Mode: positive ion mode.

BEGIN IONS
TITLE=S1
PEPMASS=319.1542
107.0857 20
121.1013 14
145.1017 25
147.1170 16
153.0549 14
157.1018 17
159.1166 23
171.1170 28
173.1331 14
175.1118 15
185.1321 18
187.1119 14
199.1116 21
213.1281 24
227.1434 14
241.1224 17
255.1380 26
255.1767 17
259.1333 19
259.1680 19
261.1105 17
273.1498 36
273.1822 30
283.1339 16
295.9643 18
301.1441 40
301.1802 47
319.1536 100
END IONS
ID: Composition C18H23O5+; not identified further. tR 452 s.
Fragment ions: 107.0857 C8H11+; 121.1013 C9H13+ loss of C9H10O5; 145.1017 C11H13+ loss of C7H10O5; 147.1170 C11H15+ loss of C7H8O5; 153.0549 C8H9O3+ loss of C10H14O2; 157.1018 C12H13+ loss of C6H10O5; 159.1166 C12H15+ loss of C6H8O5; 171.1170 C13H15+ loss of C5H8O5; 173.1331 C13H17+ loss of C5H6O5; 175.1118 C12H15O+ loss of C6H8O4; 185.1321 C14H17+ loss of C4H6O5; 187.1119 C13H15O+ loss of C5H8O4; 199.1116 C14H15O+ loss of C4H8O4; 213.1281 C15H17O+ loss of C3H6O4; 227.1434 C16H19O+ loss of C2H4O4; 241.1224 C16H17O2+ loss of C2H6O3; 255.1380 C17H19O2+ loss of CH2O2 + H2O; 259.1333 C16H19O3+ loss of C2H4O2; 283.1339 C18H19O3+ loss of 2 H2O; 301.1441 C18H21O4+ loss of H2O; 319.1536 precursor

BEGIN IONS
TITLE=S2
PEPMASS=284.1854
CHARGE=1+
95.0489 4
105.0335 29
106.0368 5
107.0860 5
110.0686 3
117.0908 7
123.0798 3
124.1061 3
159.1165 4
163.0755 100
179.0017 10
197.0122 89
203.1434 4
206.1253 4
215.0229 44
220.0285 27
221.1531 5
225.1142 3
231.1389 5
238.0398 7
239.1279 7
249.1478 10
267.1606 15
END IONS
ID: C15H26NO4+; most likely C15H22O4 as [M+NH4]+. No structure assigned. Much of the strong signal is not assigned to this ion. tR 458 s.

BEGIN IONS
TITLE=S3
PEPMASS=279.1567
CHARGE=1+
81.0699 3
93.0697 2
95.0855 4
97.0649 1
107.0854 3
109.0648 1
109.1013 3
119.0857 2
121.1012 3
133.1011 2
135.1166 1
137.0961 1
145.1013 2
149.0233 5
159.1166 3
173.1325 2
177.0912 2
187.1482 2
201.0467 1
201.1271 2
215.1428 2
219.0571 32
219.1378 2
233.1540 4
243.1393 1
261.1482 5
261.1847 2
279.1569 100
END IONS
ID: Composition C14H24NaO4+; not identified further. Another ion of the same compound would help confirm this. tR 502 s.

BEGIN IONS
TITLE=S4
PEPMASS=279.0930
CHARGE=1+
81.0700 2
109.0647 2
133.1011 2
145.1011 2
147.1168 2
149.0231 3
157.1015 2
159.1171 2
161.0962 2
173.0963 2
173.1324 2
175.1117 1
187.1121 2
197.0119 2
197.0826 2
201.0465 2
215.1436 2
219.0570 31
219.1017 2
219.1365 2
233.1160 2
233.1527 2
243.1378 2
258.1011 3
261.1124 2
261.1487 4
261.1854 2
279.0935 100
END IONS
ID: Tentative composition C18H16OP+. This scan alone may not settle the call. tR 459 s.

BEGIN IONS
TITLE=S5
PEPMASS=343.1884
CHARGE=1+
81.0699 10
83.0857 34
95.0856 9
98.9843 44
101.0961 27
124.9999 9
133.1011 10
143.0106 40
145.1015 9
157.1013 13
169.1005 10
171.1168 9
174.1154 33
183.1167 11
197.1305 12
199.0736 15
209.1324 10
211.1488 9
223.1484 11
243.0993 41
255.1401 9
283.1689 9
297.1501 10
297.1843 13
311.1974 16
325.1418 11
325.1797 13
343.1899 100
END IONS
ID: [M+H]+ of C14H31O7P; a weak lead is bis(2-butoxyethyl) 2-hydroxyethyl phosphate, CCCCOCCOP(=O)(OCCO)OCCOCCCC or something close to it. tR 493 s.
Structure candidates for C14H31O7P [M+H]+, most likely first: 22% bis(2-butoxyethyl) 2-hydroxyethyl phosphate, CCCCOCCOP(=O)(OCCO)OCCOCCCC; 78% none of these
Fragment ions: 81.0699 C6H9+; 83.0857 C6H11+; 95.0856 C7H11+; 98.9843 H4O4P+; 101.0961 C6H13O+; 124.9999 C2H6O4P+; 133.1011 C10H13+; 143.0106 C2H8O5P+; 145.1015 C11H13+ loss of C3H19O7P; 157.1013 C12H13+ loss of C2H19O7P; 169.1005 C13H13+ loss of CH19O7P; 171.1168 C13H15+ loss of CH17O7P; 183.1167 C14H15+ loss of H17O7P; 197.1305 C8H22O3P+ loss of C6H10O4; 199.0736 C6H16O5P+ loss of C8H16O2; 243.0993 C8H20O6P+ loss of C6H12O; 343.1899 precursor

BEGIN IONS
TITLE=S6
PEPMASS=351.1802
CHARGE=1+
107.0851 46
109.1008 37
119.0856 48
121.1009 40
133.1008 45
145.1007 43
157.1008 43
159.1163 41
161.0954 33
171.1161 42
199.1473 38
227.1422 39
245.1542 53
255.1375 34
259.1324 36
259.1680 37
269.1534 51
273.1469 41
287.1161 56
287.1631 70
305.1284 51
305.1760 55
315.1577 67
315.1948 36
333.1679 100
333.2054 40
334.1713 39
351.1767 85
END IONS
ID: C19H27O6+; most likely C19H26O6 as [M+H]+. No structure assigned. tR 476 s.
Fragment ions: 107.0851 C8H11+; 109.1008 C8H13+; 119.0856 C9H11+; 121.1009 C9H13+; 133.1008 C10H13+; 145.1007 C11H13+; 157.1008 C12H13+ loss of C7H14O6; 159.1163 C12H15+ loss of C7H12O6; 161.0954 C11H13O+ loss of C8H14O5; 171.1161 C13H15+ loss of C6H12O6; 199.1473 C15H19+ loss of C4H8O6; 227.1422 C16H19O+ loss of C3H8O5; 245.1542 C16H21O2+ loss of C3H6O4; 255.1375 C17H19O2+ loss of C2H8O4; 259.1324 C16H19O3+ loss of C3H8O3; 269.1534 C18H21O2+ loss of CH6O4; 351.1767 precursor

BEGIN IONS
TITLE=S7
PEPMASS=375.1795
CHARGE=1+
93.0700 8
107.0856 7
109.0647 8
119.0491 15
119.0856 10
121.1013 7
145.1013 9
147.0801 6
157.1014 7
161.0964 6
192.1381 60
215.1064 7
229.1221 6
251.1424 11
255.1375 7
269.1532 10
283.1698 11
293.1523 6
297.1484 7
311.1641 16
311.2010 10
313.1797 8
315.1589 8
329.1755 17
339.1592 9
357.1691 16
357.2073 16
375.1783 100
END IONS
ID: Tentative composition C21H27O6+. tR 471 s.
Fragment ions: 93.0700 C7H9+; 107.0856 C8H11+; 109.0647 C7H9O+; 119.0491 C8H7O+; 119.0856 C9H11+; 121.1013 C9H13+; 145.1013 C11H13+; 147.0801 C10H11O+; 157.1014 C12H13+; 161.0964 C11H13O+; 215.1064 C14H15O2+ loss of C7H12O4; 229.1221 C15H17O2+ loss of C6H10O4; 251.1424 C18H19O+ loss of C3H8O5; 255.1375 C17H19O2+ loss of C4H8O4; 269.1532 C18H21O2+ loss of C3H6O4; 283.1698 C19H23O2+ loss of C2H4O4; 297.1484 C19H21O3+ loss of C2H6O3; 311.1641 C20H23O3+ loss of CH2O2 + H2O; 313.1797 C20H25O3+ loss of CH2O3; 315.1589 C19H23O4+ loss of C2H4O2; 329.1755 C20H25O4+ loss of CH2O2; 339.1592 C21H23O4+ loss of 2 H2O; 357.1691 C21H25O5+ loss of H2O; 375.1783 precursor

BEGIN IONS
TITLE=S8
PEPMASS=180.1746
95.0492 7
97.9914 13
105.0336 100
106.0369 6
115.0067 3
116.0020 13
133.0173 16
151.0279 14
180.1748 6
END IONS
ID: Composition C12H22N+; not identified further. This scan alone may not settle the call. Much of the strong signal is not assigned to this ion. tR 445 s.

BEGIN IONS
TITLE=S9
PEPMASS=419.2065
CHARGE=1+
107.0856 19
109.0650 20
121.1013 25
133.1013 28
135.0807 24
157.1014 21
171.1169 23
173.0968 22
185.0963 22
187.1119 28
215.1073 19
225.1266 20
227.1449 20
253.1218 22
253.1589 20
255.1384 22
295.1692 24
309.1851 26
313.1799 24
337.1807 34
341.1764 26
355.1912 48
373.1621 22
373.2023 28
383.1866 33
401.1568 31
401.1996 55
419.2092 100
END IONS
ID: Composition C23H31O7+; not identified further. tR 441 s.
Fragment ions: 107.0856 C8H11+; 109.0650 C7H9O+; 121.1013 C9H13+; 133.1013 C10H13+; 135.0807 C9H11O+; 157.1014 C12H13+; 171.1169 C13H15+; 173.0968 C12H13O+; 185.0963 C13H13O+; 187.1119 C13H15O+; 215.1073 C14H15O2+; 225.1266 C16H17O+ loss of C7H14O6; 253.1218 C17H17O2+ loss of C6H14O5; 253.1589 C18H21O+ loss of C5H10O6; 255.1384 C17H19O2+ loss of C6H12O5; 295.1692 C20H23O2+ loss of C3H8O5; 309.1851 C21H25O2+ loss of C2H6O5; 313.1799 C20H25O3+ loss of C3H6O4; 337.1807 C22H25O3+ loss of CH6O4; 355.1912 C22H27O4+ loss of CH2O2 + H2O; 419.2092 precursor

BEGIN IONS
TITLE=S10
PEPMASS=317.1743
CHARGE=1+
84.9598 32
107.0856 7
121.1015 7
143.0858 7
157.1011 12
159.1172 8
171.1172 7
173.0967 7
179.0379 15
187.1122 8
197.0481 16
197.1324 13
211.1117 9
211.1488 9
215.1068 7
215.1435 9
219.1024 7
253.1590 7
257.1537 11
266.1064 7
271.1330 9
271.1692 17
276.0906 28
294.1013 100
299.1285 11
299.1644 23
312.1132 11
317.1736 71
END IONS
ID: Composition C19H25O4+; not identified further. This scan alone may not settle the call. Much of the strong signal is not assigned to this ion. tR 470 s.

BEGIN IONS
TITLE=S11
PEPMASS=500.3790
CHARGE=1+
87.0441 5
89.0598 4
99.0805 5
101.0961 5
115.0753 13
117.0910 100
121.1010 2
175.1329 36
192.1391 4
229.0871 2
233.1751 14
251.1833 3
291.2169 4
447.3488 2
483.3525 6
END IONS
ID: Likely PPG (8), CC(O)COC(C)COC(C)COC(C)COC(C)COC(C)COC(C)COC(C)CO (C24H50O9, [M+NH4]+). Likely class: Organooxygen compounds. tR 473 s.
Structure candidates for C24H50O9 [M+NH4]+, most likely first: 76% PPG (8), CC(O)COC(C)COC(C)COC(C)COC(C)COC(C)COC(C)COC(C)CO; 5% OCCCOCCCOCCCOCCCOCCCOCCCOCCCOCCCO; 4% CC(O)COC(C)COC(C)COC(C)COCC(C)OCC(C)OCC(C)OCC(C)O; 15% none of these
Fragment ions: 87.0441 C4H7O2+; 99.0805 C6H11O+; 101.0961 C6H13O+; 115.0753 C6H11O2+; 117.0910 C6H13O2+; 175.1329 C9H19O3+; 233.1751 C12H25O4+; 483.3525 C24H51O9+ loss of NH3

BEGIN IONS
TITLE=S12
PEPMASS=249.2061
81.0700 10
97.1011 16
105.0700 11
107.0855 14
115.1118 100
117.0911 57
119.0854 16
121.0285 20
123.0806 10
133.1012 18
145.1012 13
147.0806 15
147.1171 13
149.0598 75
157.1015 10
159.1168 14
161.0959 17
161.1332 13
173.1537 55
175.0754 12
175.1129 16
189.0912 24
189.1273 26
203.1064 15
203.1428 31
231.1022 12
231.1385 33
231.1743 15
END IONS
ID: C13H29O4+; most likely C13H28O4 as [M+H]+. No structure assigned. tR 488 s.

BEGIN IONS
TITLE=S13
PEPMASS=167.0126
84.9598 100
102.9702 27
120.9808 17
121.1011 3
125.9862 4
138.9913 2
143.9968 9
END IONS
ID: Likely inorganic or metal-containing ion. tR 458 s.

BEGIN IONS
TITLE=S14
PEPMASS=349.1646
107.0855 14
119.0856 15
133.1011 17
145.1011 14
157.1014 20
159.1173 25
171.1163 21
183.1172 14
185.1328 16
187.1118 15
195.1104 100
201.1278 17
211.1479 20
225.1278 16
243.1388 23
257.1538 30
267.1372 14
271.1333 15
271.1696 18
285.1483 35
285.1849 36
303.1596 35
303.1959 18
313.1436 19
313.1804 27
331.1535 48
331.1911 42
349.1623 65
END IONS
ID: C19H25O6+; most likely C19H24O6 as [M+H]+. No structure assigned. tR 457 s.
Structure candidates for C19H24O6 [M+H]+, most likely first: 15% CC(CO)C1OC(=O)C=C2C3(C)CCCC4(C)C(=O)OC(C43)C3OC213; 13% Eurycomalactone, CC1=CC(=O)C(O)C2(C)C1CC(=O)C1(C)C3C(=O)OC(C3C)C(O)C12; 4% Nagilactone A, CC(C)c1oc(=O)cc2c1C(O)C1OC(=O)C3(C)CCC(O)C2(C)C13; 3% Gibberellin A60, C=C1CC23CC1(O)CCC2C12OC(=O)C(C)(CCC1O)C2C3C(=O)O; 65% none of these
Fragment ions: 107.0855 C8H11+; 119.0856 C9H11+; 133.1011 C10H13+; 145.1011 C11H13+; 157.1014 C12H13+ loss of C7H12O6; 159.1173 C12H15+ loss of C7H10O6; 171.1163 C13H15+ loss of C6H10O6; 183.1172 C14H15+ loss of C5H10O6; 185.1328 C14H17+ loss of C5H8O6; 187.1118 C13H15O+ loss of C6H10O5; 201.1278 C14H17O+ loss of C5H8O5; 211.1479 C16H19+ loss of C3H6O6; 225.1278 C16H17O+ loss of C3H8O5; 243.1388 C16H19O2+ loss of C3H6O4; 257.1538 C17H21O2+ loss of C2H4O4; 267.1372 C18H19O2+ loss of CH6O4; 271.1333 C17H19O3+ loss of C2H6O3; 271.1696 C18H23O2+ loss of CH2O4; 285.1483 C18H21O3+ loss of CH2O2 + H2O; 303.1596 C18H23O4+ loss of CH2O2; 313.1436 C19H21O4+ loss of 2 H2O; 331.1535 C19H23O5+ loss of H2O; 349.1623 precursor

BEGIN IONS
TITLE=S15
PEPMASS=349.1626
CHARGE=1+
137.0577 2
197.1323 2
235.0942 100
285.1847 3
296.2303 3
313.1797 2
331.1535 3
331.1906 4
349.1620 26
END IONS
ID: Tentative composition C17H26NaO6+. tR 491 s.
Fragment ions: 235.0942 C11H16NaO4+ loss of C6H10O2; 349.1620 precursor

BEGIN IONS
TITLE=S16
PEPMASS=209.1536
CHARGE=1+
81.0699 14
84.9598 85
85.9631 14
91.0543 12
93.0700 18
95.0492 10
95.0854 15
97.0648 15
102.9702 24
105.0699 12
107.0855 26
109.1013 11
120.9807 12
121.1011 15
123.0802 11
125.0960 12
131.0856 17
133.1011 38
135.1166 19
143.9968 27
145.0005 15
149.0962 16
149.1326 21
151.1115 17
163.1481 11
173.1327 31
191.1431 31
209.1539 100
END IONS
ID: Composition C13H21O2+; not identified further. tR 491 s.
Fragment ions: 81.0699 C6H9+ loss of C7H12O2; 91.0543 C7H7+ loss of C6H14O2; 93.0700 C7H9+ loss of C6H12O2; 95.0492 C6H7O+ loss of C7H14O; 95.0854 C7H11+ loss of C6H10O2; 97.0648 C6H9O+ loss of C7H12O; 105.0699 C8H9+ loss of C5H12O2; 107.0855 C8H11+ loss of C5H10O2; 109.1013 C8H13+ loss of C5H8O2; 121.1011 C9H13+ loss of C4H8O2; 123.0802 C8H11O+ loss of C5H10O; 125.0960 C8H13O+ loss of C5H8O; 131.0856 C10H11+ loss of C3H10O2; 133.1011 C10H13+ loss of C3H8O2; 135.1166 C10H15+ loss of C3H6O2; 149.0962 C10H13O+ loss of C3H8O; 149.1326 C11H17+ loss of C2H4O2; 151.1115 C10H15O+ loss of C3H6O; 163.1481 C12H19+ loss of CH2O2; 173.1327 C13H17+ loss of 2 H2O; 191.1431 C13H19O+ loss of H2O; 209.1539 precursor

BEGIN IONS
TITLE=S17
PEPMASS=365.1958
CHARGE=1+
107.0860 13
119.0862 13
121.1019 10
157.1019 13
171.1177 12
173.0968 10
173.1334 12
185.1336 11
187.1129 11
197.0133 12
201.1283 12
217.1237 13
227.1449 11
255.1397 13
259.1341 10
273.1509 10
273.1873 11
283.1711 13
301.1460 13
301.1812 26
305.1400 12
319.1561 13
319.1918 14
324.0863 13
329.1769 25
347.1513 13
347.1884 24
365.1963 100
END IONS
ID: Composition C20H29O6+; not identified further. This scan alone may not settle the call. tR 451 s.

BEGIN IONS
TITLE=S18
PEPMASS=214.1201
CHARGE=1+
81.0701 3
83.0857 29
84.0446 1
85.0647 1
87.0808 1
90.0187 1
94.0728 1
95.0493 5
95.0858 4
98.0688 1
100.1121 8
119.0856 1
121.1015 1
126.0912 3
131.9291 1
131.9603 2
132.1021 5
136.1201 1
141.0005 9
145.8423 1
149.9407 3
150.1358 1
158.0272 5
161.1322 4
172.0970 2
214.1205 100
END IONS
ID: Likely DEET, CCN(CC)C(=O)c1cccc(C)c1 (C12H17NO, [M+Na]+). Likely class: Benzene and substituted derivatives. Another ion of the same compound would help confirm this. tR 472 s.
Fragment ions: 81.0701 C6H9+ loss of C6H8NNaO; 83.0857 C6H11+ loss of C6H6NNaO; 95.0493 C6H7O+ loss of C6H10NNa; 95.0858 C7H11+ loss of C5H6NNaO; 100.1121 C6H14N+ loss of C6H3NaO; 126.0912 C7H12NO+ loss of C5H5Na; 161.1322 C12H17+ loss of NNaO; 214.1205 precursor

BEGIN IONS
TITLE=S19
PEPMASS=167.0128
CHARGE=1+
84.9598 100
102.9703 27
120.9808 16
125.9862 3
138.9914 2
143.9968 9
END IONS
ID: Likely inorganic or metal-containing ion. tR 500 s.

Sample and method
Source given for the study: environmental samples
Instrument: Q Exactive
Material: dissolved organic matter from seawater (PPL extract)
Extract: solid phase extraction (PPL), methanol
Method: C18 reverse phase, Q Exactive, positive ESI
Dataset: Lab ETNP 2017 and 2018
Repository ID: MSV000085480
